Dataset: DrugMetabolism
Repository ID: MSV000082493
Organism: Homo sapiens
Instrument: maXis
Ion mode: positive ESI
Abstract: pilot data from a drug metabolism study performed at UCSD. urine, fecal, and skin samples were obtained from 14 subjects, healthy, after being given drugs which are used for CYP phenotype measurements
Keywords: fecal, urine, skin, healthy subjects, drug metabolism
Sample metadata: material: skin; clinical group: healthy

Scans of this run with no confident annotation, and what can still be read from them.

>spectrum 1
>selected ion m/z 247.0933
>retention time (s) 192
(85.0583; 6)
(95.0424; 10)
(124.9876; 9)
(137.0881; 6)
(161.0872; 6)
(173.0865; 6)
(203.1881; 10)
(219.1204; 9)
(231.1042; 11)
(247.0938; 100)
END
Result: Tentative composition C12H16NaO4+. This scan alone may not settle the call.

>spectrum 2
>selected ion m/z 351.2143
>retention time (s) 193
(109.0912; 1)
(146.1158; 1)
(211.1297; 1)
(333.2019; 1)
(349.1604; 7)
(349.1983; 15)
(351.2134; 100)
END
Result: C18H32NaO5+; most likely C18H32O5 as [M+Na]+. No structure assigned.

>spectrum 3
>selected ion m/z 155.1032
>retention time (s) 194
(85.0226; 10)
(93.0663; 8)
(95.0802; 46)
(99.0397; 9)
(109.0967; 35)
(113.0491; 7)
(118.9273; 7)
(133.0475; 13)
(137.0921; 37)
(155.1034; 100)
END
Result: Tentative composition C7H16NaO2+. This scan alone may not settle the call.

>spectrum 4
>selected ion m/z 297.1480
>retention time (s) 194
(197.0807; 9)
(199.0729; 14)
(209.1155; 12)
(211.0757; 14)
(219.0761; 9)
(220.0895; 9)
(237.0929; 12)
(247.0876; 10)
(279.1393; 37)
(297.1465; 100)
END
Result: Tentative composition C19H21O3+.

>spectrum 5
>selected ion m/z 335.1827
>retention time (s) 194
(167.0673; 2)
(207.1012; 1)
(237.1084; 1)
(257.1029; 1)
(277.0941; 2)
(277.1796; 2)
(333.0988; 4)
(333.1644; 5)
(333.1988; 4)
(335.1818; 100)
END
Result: Tentative composition C17H28NaO5+. This ion alone may not settle the call.

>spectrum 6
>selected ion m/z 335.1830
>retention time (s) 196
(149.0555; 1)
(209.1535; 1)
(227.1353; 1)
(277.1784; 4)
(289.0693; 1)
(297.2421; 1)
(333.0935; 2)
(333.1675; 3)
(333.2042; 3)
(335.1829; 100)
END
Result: Tentative composition C17H28NaO5+. This ion alone may not settle the call.

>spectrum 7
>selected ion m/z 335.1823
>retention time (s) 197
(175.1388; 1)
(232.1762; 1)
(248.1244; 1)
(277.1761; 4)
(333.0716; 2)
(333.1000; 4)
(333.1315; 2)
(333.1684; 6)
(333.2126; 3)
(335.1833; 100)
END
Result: Tentative composition C17H28NaO5+. This ion alone may not settle the call.

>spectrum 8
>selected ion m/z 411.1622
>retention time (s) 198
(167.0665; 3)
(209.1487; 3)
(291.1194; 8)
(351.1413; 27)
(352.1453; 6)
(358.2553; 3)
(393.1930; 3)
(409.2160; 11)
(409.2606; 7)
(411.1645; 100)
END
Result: Tentative composition C18H28NaO9+.
Peak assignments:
167.0665 = C7H12NaO3+
209.1487 = C11H22NaO2+
411.1645 = C18H28NaO9+ (precursor)
